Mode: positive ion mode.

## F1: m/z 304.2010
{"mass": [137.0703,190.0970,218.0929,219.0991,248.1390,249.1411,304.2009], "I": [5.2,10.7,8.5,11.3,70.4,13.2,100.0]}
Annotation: Mass differences fit C4H8 to 248.1390. Likely formula C17H25N3O2 ([M+H]+, ion C17H26N3O2+). It comes off at 523 s.

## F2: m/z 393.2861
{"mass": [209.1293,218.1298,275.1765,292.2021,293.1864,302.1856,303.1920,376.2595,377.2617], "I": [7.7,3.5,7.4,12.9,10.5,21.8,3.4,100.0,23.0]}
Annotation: Mass differences fit NH3 to 376.2595. Fragments: 376.2595 C21H34N3O3+, 293.1864 C16H25N2O3+, 292.2021 C16H26N3O2+, 275.1765 C16H23N2O2+, 209.1293 C11H17N2O2+. Tentatively CC(C)(C)C(=O)Nc1cc(NC(=O)C(C)(C)C)cc(NC(=O)C(C)(C)C)c1 (C21H33N3O3, [M+NH4]+). Likely class: Benzene and substituted derivatives. It comes off at 573 s.
Structure candidates for C21H33N3O3 [M+NH4]+, most likely first: 0.51 CC(C)(C)C(=O)Nc1cc(NC(=O)C(C)(C)C)cc(NC(=O)C(C)(C)C)c1; 0.05 N-[3,5-bis(2-methylbutanoylamino)phenyl]-2-methylbutanamide, CCC(C)C(=O)Nc1cc(NC(=O)C(C)CC)cc(NC(=O)C(C)CC)c1; 0.44 something else

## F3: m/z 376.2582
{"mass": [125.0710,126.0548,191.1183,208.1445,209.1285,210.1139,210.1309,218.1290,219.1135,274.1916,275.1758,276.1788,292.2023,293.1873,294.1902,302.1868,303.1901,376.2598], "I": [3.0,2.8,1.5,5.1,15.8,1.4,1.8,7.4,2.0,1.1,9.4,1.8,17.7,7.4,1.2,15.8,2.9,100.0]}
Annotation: Fragment formulas: 302.1868 C17H24N3O2+, 275.1758 C16H23N2O2+, 218.1290 C12H16N3O+, 209.1285 C11H17N2O2+. Likely CC(C)(C)C(=O)Nc1cc(NC(=O)C(C)(C)C)cc(NC(=O)C(C)(C)C)c1 (C21H33N3O3, [M+H]+). Likely class: Benzene and substituted derivatives. It comes off at 573 s.
Structure candidates for C21H33N3O3 [M+H]+, most likely first: 0.71 CC(C)(C)C(=O)Nc1cc(NC(=O)C(C)(C)C)cc(NC(=O)C(C)(C)C)c1; 0.29 something else

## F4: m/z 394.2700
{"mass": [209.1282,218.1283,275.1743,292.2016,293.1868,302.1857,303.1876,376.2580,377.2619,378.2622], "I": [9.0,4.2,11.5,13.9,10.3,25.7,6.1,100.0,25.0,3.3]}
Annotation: Mass differences fit H2O to 376.2580. Fragment formulas: 376.2580 C21H34N3O3+, 293.1868 C16H25N2O3+, 292.2016 C16H26N3O2+, 275.1743 C16H23N2O2+. Likely formula C21H35N3O4 ([M+H]+, ion C21H36N3O4+). It comes off at 580 s.
Structure candidates for C21H35N3O4 [M+H]+, most likely first: 0.10 CC(C)(C)C(=O)NCC1OC(Cc2cc(CN3CCCCC3)on2)CCC1O (in silico); 0.90 something else

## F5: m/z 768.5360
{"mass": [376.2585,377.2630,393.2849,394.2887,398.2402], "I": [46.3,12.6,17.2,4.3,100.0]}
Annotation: Tentatively CC(C)(C)C(=O)Nc1cc(NC(=O)C(C)(C)C)cc(NC(=O)C(C)(C)C)c1 (C21H33N3O3, [2M+NH4]+). Likely class: Benzene and substituted derivatives. This ion alone may not settle the call. It comes off at 582 s.

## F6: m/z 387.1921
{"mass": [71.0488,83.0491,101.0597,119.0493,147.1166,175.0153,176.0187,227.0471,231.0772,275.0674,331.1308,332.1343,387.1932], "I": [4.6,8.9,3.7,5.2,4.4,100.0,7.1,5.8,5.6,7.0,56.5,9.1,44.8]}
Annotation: Mass differences fit C4H8 to 331.1308. Ion formula probably C19H32O6P+. It comes off at 605 s.
Structure candidates for C19H31O6P [M+H]+, most likely first: 0.18 CC(C)(C)c1ccc(OP2(=O)OCC(CO)(CO)CO2)c(C(C)(C)C)c1 (in silico); 0.82 something else

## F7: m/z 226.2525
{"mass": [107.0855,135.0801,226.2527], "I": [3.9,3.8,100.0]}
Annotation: Ion formula C15H32N+; adduct and structure open. A better scan would help confirm this. It comes off at 643 s.

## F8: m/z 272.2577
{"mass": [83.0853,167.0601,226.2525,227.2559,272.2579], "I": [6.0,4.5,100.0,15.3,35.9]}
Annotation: Mass differences fit CH2O2 to 226.2525. [M+H]+ of C16H33NO2; a weak lead is 2-aminohexadecanoic acid, CCCCCCCCCCCCCCC(N)C(=O)O or something close to it. Likely class: Carboxylic acids and derivatives. It comes off at 644 s.
Structure candidates for C16H33NO2 [M+H]+, most likely first: 0.53 2-aminohexadecanoic acid, CCCCCCCCCCCCCCC(N)C(=O)O; 0.47 something else

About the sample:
Organism: Burkholderia
Instrument: impact
Time: 24 h
Strain: Burkholderia thailandensis E264
Medium: LB
Extract: ethyl acetate
Project: Burkholderia trimethoprim LB
Tags: Burkholderia, Trimethoprim
Repository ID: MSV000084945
